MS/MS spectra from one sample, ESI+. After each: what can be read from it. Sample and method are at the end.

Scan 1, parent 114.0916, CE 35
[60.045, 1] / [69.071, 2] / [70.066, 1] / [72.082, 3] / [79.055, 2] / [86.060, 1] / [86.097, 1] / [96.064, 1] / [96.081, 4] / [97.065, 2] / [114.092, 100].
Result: C6H12NO+; most likely C6H11NO as [M+H]+. No structure assigned. Confidence 0.79. Retention 1551 s.
Peak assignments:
- m/z 114.092 precursor
- m/z 97.065 C6H9O+
- m/z 96.081 C6H10N+
- m/z 86.097 C5H12N+
- m/z 86.060 C4H8NO+
- m/z 79.055 C6H7+
- m/z 72.082 C4H10N+
- m/z 70.066 C4H8N+
- m/z 69.071 C5H9+
- m/z 60.045 C2H6NO+
Chance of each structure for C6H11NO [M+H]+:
- Caprolactam, OC1=NCCCCC1 26%
- 3-iminohexan-2-one, CCCC(=N)C(C)=O 11%
- 1-imino-4-methylpentan-2-one, CC(C)CC(=O)C=N 3%
- not listed 60%

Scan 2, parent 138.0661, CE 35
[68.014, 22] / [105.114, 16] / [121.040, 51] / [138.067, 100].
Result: Best ion formula, uncertain: C6H8N3O+. Confidence 0.68. Retention 1510 s.
Peak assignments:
- m/z 138.067 precursor
- m/z 121.040 C6H5N2O+
- m/z 68.014 C3H2NO+
Chance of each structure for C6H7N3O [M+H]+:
- isoniazid, NNC(=O)c1ccncc1 32%
- Nicotinic acid hydrazide, NNC(=O)c1cccnc1 4%
- not listed 64%

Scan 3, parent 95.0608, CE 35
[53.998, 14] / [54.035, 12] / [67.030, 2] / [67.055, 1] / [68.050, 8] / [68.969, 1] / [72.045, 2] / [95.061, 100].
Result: Ion formula C5H7N2+; adduct and structure open. Confidence 1.00. Retention 1583 s.
Peak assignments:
- m/z 95.061 precursor
- m/z 68.050 C4H6N+
- m/z 67.030 C3H3N2+
- m/z 54.035 C3H4N+

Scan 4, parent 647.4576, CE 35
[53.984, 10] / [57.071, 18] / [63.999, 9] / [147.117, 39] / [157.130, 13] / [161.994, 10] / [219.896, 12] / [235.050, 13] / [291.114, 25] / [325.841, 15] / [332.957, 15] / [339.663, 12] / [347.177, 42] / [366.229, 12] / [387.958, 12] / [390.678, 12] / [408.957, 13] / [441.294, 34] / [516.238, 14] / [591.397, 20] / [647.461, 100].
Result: C42H64O3P+; most likely C42H63O3P as [M+H]+. No structure assigned. Likely class: Benzene and substituted derivatives. This scan alone may not settle the call. Confidence 0.91. Retention 1589 s.
Peak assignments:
- m/z 647.461 precursor
- m/z 591.397 C38H56O3P+
- m/z 291.114 C16H20O3P+
- m/z 147.117 C11H15+
- m/z 57.071 C4H9+
Chance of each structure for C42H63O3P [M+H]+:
- Irgafos 168, CC(C)(C)c1ccc(OP(Oc2ccc(C(C)(C)C)cc2C(C)(C)C)Oc2ccc(C(C)(C)C)cc2C(C)(C)C)c(C(C)(C)C)c1 30%
- tris(3,5-ditert-butylphenyl) phosphite, CC(C)(C)c1cc(OP(Oc2cc(C(C)(C)C)cc(C(C)(C)C)c2)Oc2cc(C(C)(C)C)cc(C(C)(C)C)c2)cc(C(C)(C)C)c1 5%
- not listed 65%

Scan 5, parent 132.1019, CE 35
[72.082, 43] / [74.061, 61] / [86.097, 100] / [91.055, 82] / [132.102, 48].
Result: C6H14NO2+; most likely C6H13NO2 as [M+H]+. No structure assigned. Confidence 0.73. Retention 1565 s.
Peak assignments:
- m/z 132.102 precursor
- m/z 86.097 C5H12N+
- m/z 74.061 C3H8NO+
- m/z 72.082 C4H10N+
Chance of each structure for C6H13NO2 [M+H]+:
- Isoleucine, CCC(C)C(N)C(=O)O 26%
- Leucine, CC(C)CC(N)C(=O)O 3%
- not listed 71%

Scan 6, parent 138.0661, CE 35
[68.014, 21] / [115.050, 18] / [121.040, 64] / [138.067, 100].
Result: C6H8N3O+; most likely C6H7N3O as [M+H]+. No structure assigned. This scan alone may not settle the call. Confidence 0.79. Retention 1597 s.
Peak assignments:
- m/z 138.067 precursor
- m/z 121.040 C6H5N2O+
- m/z 68.014 C3H2NO+

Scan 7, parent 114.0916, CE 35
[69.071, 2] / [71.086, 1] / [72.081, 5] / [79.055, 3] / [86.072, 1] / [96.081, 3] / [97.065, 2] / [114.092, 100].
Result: [M+H]+ of C6H11NO; best candidate, uncertain: Caprolactam, OC1=NCCCCC1. Confidence 0.70. Retention 1594 s.
Peak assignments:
- m/z 114.092 precursor
- m/z 97.065 C6H9O+
- m/z 96.081 C6H10N+
- m/z 79.055 C6H7+
- m/z 72.081 C4H10N+
- m/z 71.086 C5H11+
- m/z 69.071 C5H9+
Chance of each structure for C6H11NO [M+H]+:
- Caprolactam, OC1=NCCCCC1 70%
- not listed 30%

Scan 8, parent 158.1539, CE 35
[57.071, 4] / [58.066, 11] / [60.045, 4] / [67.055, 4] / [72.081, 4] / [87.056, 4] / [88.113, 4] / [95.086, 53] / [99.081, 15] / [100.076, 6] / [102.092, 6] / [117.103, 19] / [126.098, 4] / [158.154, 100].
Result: C9H20NO+; most likely C9H19NO as [M+H]+. No structure assigned. Confidence 0.70. The spectrum may be mixed. Retention 1595 s.
Peak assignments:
- m/z 158.154 precursor
- m/z 102.092 C5H12NO+
- m/z 100.076 C5H10NO+
- m/z 99.081 C6H11O+
- m/z 95.086 C7H11+
- m/z 88.113 C5H14N+
- m/z 72.081 C4H10N+
- m/z 67.055 C5H7+
- m/z 60.045 C2H6NO+
- m/z 58.066 C3H8N+
- m/z 57.071 C4H9+

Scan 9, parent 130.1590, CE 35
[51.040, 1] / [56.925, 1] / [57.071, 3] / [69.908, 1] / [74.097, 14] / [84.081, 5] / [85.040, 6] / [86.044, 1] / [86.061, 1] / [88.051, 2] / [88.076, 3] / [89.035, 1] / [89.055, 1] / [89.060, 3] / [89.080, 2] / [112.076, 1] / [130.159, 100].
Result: Ion formula C8H20N+; adduct and structure open. Retention 1597 s.

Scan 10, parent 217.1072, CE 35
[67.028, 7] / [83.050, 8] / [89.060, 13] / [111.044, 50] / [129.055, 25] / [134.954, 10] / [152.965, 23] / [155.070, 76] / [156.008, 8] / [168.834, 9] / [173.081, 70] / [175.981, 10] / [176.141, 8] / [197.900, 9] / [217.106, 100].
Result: [M+H]+ of C10H16O5; best candidate, uncertain: Lactone G (AA-DEG), O=C1CCCCC(=O)OCCOCCO1. This scan alone may not settle the call. Confidence 0.58. Retention 1575 s.
Peak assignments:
- m/z 173.081 C8H13O4+
- m/z 155.070 C8H11O3+
- m/z 129.055 C6H9O3+
- m/z 111.044 C6H7O2+
- m/z 89.060 C4H9O2+
- m/z 83.050 C5H7O+
Chance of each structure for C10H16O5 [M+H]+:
- Lactone G (AA-DEG), O=C1CCCCC(=O)OCCOCCO1 58%
- not listed 42%

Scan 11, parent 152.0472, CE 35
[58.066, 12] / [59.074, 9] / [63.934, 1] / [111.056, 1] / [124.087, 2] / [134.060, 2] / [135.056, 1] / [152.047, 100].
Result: [M+K]+ of C6H11NO; best candidate, uncertain: Caprolactam, OC1=NCCCCC1. Another ion of the same compound would help confirm this. Confidence 0.67. Retention 1547 s.
Peak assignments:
- m/z 152.047 precursor
- m/z 58.066 C3H8N+

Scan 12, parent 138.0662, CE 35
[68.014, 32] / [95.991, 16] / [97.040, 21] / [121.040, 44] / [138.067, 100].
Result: Ion formula C6H8N3O+; adduct and structure open. This scan alone may not settle the call. Confidence 0.96. Retention 1553 s.
Peak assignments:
- m/z 138.067 precursor
- m/z 121.040 C6H5N2O+
- m/z 97.040 C4H5N2O+
- m/z 68.014 C3H2NO+

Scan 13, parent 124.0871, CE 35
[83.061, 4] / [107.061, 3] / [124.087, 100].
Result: Ion formula C6H10N3+; adduct and structure open. This scan alone may not settle the call. Confidence 0.98. Retention 1619 s.
Peak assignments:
- m/z 124.087 precursor
- m/z 107.061 C6H7N2+
- m/z 83.061 C4H7N2+

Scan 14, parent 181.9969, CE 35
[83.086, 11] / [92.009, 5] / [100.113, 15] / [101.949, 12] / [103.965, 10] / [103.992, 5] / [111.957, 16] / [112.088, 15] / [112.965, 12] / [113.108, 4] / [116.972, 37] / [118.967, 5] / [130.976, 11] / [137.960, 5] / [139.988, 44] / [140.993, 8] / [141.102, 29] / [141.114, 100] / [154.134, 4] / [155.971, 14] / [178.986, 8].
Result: Probably not a sample metabolite as such: nickel adduct ion, NiC4H9N2ONa+. Confidence 0.70. The spectrum may be mixed. Retention 1514 s.

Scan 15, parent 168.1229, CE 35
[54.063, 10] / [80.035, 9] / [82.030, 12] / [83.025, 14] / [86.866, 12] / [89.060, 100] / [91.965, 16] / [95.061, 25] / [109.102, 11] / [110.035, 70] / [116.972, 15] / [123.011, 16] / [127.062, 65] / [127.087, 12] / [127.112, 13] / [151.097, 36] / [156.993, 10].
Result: [M+NH4]+ of C6H14O4; a weak lead is Triethylene glycol, OCCOCCOCCO or something close to it. The spectrum may be mixed. Retention 1577 s.

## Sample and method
This injection: blank or medium control
MassIVE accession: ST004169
